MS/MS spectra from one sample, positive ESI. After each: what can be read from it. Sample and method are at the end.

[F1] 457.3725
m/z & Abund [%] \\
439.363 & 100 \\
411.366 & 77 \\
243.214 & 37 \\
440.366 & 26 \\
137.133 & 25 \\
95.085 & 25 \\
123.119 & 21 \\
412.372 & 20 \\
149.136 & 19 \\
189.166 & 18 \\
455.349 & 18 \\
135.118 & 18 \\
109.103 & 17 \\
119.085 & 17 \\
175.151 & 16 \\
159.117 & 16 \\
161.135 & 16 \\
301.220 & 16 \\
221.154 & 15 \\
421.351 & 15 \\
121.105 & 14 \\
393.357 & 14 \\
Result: Precursor loses H2O to 439.363, 2 H2O to 421.351, CH2O2 to 411.366, CH2O2 + H2O to 393.357. Ion formula probably C30H49O3+. This scan alone may not settle the call. RT = 9.0 min

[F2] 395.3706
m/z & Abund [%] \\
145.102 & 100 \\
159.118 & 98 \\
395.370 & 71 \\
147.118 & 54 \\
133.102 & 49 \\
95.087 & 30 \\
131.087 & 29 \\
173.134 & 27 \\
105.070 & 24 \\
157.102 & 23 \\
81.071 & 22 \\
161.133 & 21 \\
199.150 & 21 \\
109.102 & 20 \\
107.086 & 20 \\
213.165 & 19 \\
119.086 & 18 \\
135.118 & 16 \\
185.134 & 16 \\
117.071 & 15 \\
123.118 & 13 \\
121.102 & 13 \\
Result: Ion formula probably C29H47+. Class: Steroids and steroid derivatives. RT = 9.3 min.
Structure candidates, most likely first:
  Ikshusterol, CCC(CCC(C)C1CCC2C3C(O)C=C4CC(O)CCC4(C)C3CCC12C)C(C)C as [M+H-2H2O]+ (0.19)
  Stigmast-4-ene-3,6-diol, CCC(CCC(C)C1CCC2C3CC(O)C4=CC(O)CCC4(C)C3CCC12C)C(C)C as [M+H-2H2O]+ (0.04)
  CCC(CCC(C)C1CCC2C3C=CC4=CC=CCC4(C)C3CCC12C)C(C)C as [M+H]+ (0.04)
  other (0.73)

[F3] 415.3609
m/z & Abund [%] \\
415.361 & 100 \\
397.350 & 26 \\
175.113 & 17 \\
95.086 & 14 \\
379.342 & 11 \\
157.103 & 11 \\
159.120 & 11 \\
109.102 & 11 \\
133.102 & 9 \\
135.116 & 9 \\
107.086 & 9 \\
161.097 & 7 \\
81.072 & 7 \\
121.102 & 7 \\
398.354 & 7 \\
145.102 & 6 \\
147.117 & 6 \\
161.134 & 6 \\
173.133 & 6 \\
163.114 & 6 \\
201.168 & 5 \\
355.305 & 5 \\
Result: Precursor loses H2O to 397.350, 2 H2O to 379.342. Ion C28H47O2+, likely [M+H]+ of C28H46O2; structure open. Class: Steroids and steroid derivatives. RT = 9.2 min.
Structure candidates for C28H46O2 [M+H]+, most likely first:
  7-Ketocampesterol, CC(C)C(C)CCC(C)C1CCC2C3C(=O)C=C4CC(O)CCC4(C)C3CCC12C (0.12)
  CC(C)C(C)CCC(C)C1CCC2C3C(C=O)=C4CC(O)CCC4(C)C3CCC12C (0.10)
  5a-Campestan-3,6-dion, CC(C)C(C)CCC(C)C1CCC2C3CC(=O)C4CC(=O)CCC4(C)C3CCC12C (0.04)
  CCC(CCCC1CCC2C3C(=O)C=C4CC(O)CCC4(C)C3CCC12C)C(C)C (0.04)
  CC(CCCC(C)(C)C)C1CCC2C3C(=O)C=C4CC(O)CCC4(C)C3CCC12C (0.03)
  other (0.67)

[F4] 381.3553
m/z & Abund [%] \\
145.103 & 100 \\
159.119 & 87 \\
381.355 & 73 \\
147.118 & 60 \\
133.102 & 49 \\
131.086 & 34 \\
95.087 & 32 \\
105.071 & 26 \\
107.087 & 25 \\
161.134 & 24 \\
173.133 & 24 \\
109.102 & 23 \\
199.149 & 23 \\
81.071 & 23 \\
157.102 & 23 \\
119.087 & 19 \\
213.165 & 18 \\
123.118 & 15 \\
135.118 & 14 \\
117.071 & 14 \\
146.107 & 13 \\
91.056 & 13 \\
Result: Ion C28H45+, likely [M+H-2H2O]+ of C28H48O2; structure open. RT = 9.0 min

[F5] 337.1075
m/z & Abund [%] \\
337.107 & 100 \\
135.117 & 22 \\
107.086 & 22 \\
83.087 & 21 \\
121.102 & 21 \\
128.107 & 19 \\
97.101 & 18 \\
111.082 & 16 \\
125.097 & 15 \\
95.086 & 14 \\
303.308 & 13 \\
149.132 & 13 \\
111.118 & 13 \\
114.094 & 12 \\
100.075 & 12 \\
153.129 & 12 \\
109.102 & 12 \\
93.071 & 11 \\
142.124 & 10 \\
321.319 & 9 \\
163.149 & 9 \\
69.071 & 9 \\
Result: By mass alone: 153.129 C10H17O+, 121.102 C9H13+, 111.118 C8H15+, 109.102 C8H13+, 107.086 C8H11+, 97.101 C7H13+, 95.086 C7H11+, 83.087 C6H11+. Candidate ion formulas, none certain: C12H21N2O7S+ (87% of fragment height). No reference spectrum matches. RT = 9.3 min

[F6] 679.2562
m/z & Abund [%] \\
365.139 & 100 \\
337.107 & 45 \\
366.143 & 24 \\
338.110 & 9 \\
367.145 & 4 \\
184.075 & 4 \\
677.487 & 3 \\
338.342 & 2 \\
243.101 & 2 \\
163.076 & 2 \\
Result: Candidate ion formulas, none certain: C31H44NaO15+ (87% of fragment height). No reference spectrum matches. RT = 9.2 min

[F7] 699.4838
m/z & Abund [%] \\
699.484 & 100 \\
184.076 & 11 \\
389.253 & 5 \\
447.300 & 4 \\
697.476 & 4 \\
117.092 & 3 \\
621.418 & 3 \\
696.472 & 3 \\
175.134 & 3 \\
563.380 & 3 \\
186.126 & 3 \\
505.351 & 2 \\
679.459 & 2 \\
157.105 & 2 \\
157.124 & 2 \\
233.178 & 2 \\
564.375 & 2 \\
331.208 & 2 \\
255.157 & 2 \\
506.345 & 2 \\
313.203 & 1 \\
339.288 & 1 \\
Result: By mass alone: 157.124 C9H17O2+, 117.092 C6H13O2+. No confident formula. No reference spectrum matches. RT = 9.0 min

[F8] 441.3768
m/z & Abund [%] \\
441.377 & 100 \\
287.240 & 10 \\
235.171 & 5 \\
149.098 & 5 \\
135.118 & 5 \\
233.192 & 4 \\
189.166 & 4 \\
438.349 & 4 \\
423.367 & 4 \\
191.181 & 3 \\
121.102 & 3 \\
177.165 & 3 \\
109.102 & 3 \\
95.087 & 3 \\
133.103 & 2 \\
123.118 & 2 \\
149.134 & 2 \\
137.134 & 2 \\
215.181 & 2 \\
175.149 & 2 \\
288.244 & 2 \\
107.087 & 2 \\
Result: Precursor loses H2O to 423.367. Ion formula probably C30H49O2+. This scan alone may not settle the call. RT = 9.0 min.
Structure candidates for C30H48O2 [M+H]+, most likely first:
  11-oxo-alpha-amyrin, CC1CCC2(C)CCC3(C)C(=CC(=O)C4C5(C)CCC(O)C(C)(C)C5CCC43C)C2C1C (0.12)
  other (0.88)

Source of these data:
Sample origin: Homo sapiens
Instrument: maXis
Preparation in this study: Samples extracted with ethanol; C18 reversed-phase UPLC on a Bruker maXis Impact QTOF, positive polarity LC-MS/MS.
Clinical group: healthy late preterm infant
Method: C18 RP-UPLC maXis Impact positive mode
Material: oral cavity swab
